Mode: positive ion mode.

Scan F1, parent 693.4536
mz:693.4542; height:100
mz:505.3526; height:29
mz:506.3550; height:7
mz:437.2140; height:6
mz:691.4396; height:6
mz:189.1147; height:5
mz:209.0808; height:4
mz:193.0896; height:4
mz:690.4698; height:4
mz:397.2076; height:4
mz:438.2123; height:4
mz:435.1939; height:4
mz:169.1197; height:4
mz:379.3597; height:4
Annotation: Best ion formula, uncertain: C37H66NaO10+. Retention time: 9.6 min.
Peaks:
693.4542 precursor
505.3526 C30H49O6+
437.2140 C21H34NaO8+
397.2076 C17H33O10+
209.0808 C11H13O4+
169.1197 C8H18NaO2+

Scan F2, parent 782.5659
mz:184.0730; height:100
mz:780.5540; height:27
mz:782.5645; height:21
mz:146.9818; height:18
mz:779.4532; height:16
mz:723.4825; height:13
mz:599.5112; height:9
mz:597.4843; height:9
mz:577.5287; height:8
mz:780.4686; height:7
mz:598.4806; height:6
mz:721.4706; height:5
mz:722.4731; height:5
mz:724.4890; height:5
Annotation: Best ion formula, uncertain: C44H81NO8P+. Likely class: Glycerophospholipids. (p = 0.70). Retention time: 9.6 min.
Peaks:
782.5645 precursor
724.4890 C40H71NO8P+ (C4H10 lost)
577.5287 C34H74O4P+
184.0730 C5H15NO4P+

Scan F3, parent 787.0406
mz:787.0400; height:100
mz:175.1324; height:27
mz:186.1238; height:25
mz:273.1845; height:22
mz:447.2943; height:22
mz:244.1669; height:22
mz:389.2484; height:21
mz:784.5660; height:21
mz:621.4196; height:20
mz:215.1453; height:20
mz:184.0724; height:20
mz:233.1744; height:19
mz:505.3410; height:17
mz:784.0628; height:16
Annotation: Unassigned. Retention time: 9.8 min.

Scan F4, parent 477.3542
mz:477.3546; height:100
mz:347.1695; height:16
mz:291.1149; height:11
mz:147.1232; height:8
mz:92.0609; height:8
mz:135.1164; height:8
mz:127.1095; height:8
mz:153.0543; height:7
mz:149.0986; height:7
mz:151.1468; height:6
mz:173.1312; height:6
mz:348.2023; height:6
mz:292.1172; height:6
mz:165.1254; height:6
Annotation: Low-mass fragments fit 173.1312 C13H17+, 153.0543 C8H9O3+, 147.1232 C5H15N4O+, 135.1164 C10H15+. Retention time: 9.8 min.

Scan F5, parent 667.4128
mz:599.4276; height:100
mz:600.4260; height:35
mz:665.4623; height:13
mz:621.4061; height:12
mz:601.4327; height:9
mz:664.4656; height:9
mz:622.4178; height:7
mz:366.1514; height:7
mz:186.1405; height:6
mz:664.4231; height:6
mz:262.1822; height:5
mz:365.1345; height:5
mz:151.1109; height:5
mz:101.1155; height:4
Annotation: Best ion formula, uncertain: C38H60NaO8+. This scan alone may not settle the call. (p = 0.75). Retention time: 9.8 min.
Peaks:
365.1345 C20H22NaO5+
151.1109 C10H15O+

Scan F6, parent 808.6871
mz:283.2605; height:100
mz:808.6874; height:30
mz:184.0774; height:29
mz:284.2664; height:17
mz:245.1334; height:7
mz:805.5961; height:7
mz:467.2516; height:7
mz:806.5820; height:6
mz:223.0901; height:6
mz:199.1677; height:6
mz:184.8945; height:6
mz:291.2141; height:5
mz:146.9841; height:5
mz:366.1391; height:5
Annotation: Best ion formula, uncertain: C45H94NO10+. This scan alone may not settle the call. Retention time: 9.9 min.

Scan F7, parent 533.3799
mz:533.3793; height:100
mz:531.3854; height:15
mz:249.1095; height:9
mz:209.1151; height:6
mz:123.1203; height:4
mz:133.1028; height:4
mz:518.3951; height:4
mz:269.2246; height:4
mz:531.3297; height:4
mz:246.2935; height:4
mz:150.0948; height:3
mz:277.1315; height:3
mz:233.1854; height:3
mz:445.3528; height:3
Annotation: Best ion formula, uncertain: C30H54NaO6+. Retention time: 10.0 min.

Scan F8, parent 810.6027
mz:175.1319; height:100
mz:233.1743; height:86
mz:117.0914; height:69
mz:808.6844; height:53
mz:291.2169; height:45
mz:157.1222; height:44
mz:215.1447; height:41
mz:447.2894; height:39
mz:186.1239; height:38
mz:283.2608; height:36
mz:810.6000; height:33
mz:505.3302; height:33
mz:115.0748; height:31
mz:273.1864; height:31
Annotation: Low-mass fragments fit 157.1222 C9H17O2+, 117.0914 C6H13O2+. Retention time: 10.0 min.

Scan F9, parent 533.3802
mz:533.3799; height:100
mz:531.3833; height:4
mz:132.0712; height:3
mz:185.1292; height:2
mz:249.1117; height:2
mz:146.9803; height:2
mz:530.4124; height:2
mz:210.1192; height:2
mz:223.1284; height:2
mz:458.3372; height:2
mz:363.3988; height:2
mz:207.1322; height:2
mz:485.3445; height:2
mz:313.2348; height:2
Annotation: Best ion formula, uncertain: C30H54NaO6+. This scan alone may not settle the call. Retention time: 10.0 min.

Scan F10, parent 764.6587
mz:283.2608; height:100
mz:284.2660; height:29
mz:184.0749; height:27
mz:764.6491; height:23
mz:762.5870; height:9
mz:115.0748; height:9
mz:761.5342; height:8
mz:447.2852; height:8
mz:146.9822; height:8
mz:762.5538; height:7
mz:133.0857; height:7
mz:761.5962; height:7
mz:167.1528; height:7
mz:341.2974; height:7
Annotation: Best ion formula, uncertain: C43H90NO9+. This scan alone may not settle the call. Retention time: 10.1 min.

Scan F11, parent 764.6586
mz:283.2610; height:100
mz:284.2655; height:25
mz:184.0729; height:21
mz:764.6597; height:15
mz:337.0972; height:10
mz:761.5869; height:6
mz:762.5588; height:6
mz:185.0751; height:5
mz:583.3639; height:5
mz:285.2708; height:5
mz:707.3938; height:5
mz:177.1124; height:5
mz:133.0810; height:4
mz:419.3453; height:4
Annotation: Best ion formula, uncertain: C43H90NO9+. This scan alone may not settle the call. (p = 0.72). Retention time: 10.1 min.
Possible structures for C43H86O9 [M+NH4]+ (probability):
34% CCCCCCCCCCCCCCCC(=O)OCCOCCOCCOCCOCCOCCOCCOCCCCCCCCCCCCC
66% other
Peaks:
764.6597 precursor
283.2610 C18H35O2+
184.0729 C9H12O4+•

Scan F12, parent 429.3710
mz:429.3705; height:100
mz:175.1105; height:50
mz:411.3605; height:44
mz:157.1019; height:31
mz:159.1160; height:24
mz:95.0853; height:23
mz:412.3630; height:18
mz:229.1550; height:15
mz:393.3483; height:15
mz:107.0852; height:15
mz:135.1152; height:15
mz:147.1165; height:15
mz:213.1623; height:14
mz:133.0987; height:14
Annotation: Ion formula C29H49O2+; adduct and structure open. This scan alone may not settle the call. Retention time: 10.1 min.

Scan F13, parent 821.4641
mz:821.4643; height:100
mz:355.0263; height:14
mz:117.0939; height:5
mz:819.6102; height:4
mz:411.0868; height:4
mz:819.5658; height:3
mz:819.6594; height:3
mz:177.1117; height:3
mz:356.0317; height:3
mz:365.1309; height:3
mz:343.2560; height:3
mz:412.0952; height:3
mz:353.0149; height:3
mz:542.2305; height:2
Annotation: Best ion formula, uncertain: C42H70NaO14+. Retention time: 10.1 min.

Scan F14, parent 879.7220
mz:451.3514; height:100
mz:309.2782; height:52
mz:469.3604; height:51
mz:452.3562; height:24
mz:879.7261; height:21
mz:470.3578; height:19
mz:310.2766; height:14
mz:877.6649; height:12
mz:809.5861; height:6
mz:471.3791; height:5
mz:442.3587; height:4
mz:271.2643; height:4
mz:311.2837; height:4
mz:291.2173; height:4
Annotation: Best ion formula, uncertain: C58H96NaO4+. This ion alone may not settle the call. (p = 0.66). Retention time: 10.1 min.
Peaks:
879.7261 precursor
471.3791 C29H52NaO3+
451.3514 C29H48NaO2+
309.2782 C20H37O2+

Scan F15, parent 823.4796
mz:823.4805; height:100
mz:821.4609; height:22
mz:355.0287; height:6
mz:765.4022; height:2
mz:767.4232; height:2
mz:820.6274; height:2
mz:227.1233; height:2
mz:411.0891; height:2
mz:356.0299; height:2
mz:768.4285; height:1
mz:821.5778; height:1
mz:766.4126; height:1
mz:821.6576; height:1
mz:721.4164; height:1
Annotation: Ion formula C42H72NaO14+; adduct and structure open. This scan alone may not settle the call. Retention time: 10.1 min.

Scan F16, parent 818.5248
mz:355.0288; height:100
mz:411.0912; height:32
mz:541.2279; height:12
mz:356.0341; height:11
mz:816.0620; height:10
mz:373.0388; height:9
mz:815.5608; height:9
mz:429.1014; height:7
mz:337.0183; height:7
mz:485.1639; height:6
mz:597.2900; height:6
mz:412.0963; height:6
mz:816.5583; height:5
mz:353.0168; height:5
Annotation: Best ion formula, uncertain: C42H76NO14+. This ion alone may not settle the call. (p = 0.79). Retention time: 10.2 min.
Peaks:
429.1014 C18H21O12+
411.0912 C18H19O11+
373.0388 C14H13O12+
355.0288 C14H11O11+
337.0183 C14H9O10+

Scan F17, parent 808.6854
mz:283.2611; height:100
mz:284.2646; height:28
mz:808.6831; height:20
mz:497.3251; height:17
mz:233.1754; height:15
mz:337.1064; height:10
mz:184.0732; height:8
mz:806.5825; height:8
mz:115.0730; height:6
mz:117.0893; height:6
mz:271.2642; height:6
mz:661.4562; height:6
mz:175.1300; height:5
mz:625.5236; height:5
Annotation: [M+NH4]+ of C45H90O10; a weak lead is CCCCCCCCCCCCCCCC(=O)OCCOCCOCCOCCOCCOCCOCCOCCOCCCCCCCCCCCCC or something close to it. This scan alone may not settle the call. (p = 0.70). Retention time: 10.2 min.
Possible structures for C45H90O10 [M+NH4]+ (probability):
70% CCCCCCCCCCCCCCCC(=O)OCCOCCOCCOCCOCCOCCOCCOCCOCCCCCCCCCCCCC
30% other
Peaks:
808.6831 precursor
283.2611 C18H35O2+

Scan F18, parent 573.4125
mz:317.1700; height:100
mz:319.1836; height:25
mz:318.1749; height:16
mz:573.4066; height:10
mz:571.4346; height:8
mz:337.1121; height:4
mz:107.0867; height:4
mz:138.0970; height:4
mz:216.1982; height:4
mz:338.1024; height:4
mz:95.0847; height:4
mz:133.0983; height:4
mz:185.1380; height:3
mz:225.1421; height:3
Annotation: Best ion formula, uncertain: C33H58NaO6+. This scan alone may not settle the call. (p = 0.79). Retention time: 10.2 min.
Peaks:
573.4066 precursor
317.1700 C17H26NaO4+

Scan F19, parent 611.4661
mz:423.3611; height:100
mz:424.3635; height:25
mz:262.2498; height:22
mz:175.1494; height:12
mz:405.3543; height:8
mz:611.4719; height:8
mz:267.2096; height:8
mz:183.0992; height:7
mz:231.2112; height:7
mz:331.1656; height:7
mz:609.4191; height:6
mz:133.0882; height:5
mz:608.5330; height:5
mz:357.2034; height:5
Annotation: Ion formula C39H63O5+; adduct and structure open. This scan alone may not settle the call. (p = 0.93). Retention time: 10.3 min.
Peaks:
611.4719 precursor
423.3611 C30H47O+
405.3543 C23H49O5+
357.2034 C22H29O4+
267.2096 C20H27+
231.2112 C17H27+

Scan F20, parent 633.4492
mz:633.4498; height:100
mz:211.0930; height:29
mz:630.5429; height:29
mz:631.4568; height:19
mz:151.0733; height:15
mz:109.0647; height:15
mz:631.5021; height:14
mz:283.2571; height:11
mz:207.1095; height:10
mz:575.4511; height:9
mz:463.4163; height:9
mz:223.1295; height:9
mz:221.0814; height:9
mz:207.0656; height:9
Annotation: Best ion formula, uncertain: C39H62NaO5+. This ion alone may not settle the call. Retention time: 10.3 min.

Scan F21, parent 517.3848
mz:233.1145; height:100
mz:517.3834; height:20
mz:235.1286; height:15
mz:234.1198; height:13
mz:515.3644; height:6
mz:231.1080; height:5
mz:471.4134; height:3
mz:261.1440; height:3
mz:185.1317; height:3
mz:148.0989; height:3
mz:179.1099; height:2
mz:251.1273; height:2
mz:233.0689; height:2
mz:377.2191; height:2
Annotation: Best ion formula, uncertain: C30H54NaO5+. This ion alone may not settle the call. (p = 0.58). Retention time: 10.3 min.
Peaks:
517.3834 precursor
235.1286 C12H20NaO3+
233.1145 C12H18NaO3+

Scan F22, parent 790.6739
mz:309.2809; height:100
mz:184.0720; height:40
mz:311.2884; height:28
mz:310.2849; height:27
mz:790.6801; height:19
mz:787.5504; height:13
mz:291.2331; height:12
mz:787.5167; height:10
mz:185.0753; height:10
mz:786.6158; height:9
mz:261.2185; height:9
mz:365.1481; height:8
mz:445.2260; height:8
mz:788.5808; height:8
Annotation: No annotation. Retention time: 10.3 min.

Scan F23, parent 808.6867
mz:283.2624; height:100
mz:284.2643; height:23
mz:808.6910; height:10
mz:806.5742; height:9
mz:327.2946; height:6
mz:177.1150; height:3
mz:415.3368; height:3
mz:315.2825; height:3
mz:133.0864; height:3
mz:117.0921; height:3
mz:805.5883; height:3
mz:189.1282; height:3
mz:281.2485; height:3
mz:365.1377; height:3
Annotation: [M+NH4]+ of C45H90O10; a weak lead is CCCCCCCCCCCCCCCC(=O)OCCOCCOCCOCCOCCOCCOCCOCCOCCCCCCCCCCCCC or something close to it. This scan alone may not settle the call. (p = 0.70). Retention time: 10.3 min.
Possible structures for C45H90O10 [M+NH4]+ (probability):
70% CCCCCCCCCCCCCCCC(=O)OCCOCCOCCOCCOCCOCCOCCOCCOCCCCCCCCCCCCC
30% other
Peaks:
808.6910 precursor
283.2624 C18H35O2+

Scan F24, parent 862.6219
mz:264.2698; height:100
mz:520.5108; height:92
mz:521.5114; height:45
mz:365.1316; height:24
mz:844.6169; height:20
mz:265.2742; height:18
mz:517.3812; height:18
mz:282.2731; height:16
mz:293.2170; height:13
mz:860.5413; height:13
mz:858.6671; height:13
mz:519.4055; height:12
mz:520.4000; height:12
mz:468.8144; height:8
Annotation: Ion formula C46H88NO13+; adduct and structure open. Retention time: 10.3 min.

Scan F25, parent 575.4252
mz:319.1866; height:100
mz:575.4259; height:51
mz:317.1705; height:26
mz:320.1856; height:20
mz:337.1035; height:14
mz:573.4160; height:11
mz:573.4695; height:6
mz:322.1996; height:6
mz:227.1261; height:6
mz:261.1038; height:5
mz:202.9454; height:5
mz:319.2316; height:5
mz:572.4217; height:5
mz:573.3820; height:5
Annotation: C33H60NaO6+; most likely C33H60O6 as [M+Na]+. No structure assigned. This scan alone may not settle the call. (p = 0.90). Retention time: 10.4 min.
Peaks:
575.4259 precursor
319.1866 C17H28NaO4+
317.1705 C17H26NaO4+
227.1261 C12H19O4+

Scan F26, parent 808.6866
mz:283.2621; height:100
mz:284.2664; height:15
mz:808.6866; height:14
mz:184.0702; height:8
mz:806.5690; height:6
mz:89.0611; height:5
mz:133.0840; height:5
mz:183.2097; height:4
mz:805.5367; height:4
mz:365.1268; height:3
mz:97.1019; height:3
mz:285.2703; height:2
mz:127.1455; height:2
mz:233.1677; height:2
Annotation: [M+NH4]+ of C45H90O10; a weak lead is CCCCCCCCCCCCCCCC(=O)OCCOCCOCCOCCOCCOCCOCCOCCOCCCCCCCCCCCCC or something close to it. This scan alone may not settle the call. (p = 0.70). Retention time: 10.4 min.
Possible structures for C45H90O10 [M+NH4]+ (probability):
70% CCCCCCCCCCCCCCCC(=O)OCCOCCOCCOCCOCCOCCOCCOCCOCCCCCCCCCCCCC
30% other
Peaks:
808.6866 precursor
283.2621 C18H35O2+
183.2097 C13H27+

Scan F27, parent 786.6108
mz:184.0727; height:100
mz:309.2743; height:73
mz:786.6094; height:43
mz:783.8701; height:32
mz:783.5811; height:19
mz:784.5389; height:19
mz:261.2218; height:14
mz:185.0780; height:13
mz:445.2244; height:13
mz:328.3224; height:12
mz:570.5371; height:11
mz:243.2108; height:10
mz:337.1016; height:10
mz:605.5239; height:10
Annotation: No confident match or formula. Retention time: 10.4 min.

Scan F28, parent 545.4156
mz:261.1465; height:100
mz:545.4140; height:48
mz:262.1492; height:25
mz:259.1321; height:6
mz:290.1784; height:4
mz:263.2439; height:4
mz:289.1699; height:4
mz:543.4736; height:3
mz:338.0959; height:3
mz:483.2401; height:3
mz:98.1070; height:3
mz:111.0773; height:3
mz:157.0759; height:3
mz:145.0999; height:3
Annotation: Best ion formula, uncertain: C32H58NaO5+. (p = 0.80). Retention time: 10.5 min.

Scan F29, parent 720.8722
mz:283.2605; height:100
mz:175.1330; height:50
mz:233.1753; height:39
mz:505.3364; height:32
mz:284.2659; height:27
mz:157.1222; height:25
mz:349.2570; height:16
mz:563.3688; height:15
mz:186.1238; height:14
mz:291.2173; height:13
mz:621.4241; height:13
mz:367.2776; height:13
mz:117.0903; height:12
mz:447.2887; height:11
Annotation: Low-mass fragments fit 157.1222 C9H17O2+. Retention time: 10.5 min.

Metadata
Sample origin: Homo sapiens
Acquired on: maXis
Study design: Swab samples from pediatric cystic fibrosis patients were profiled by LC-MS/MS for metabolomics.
Clinical group: pediatric cystic fibrosis
Method: maXis LC-MS/MS
Data set: Pediatric CF samples
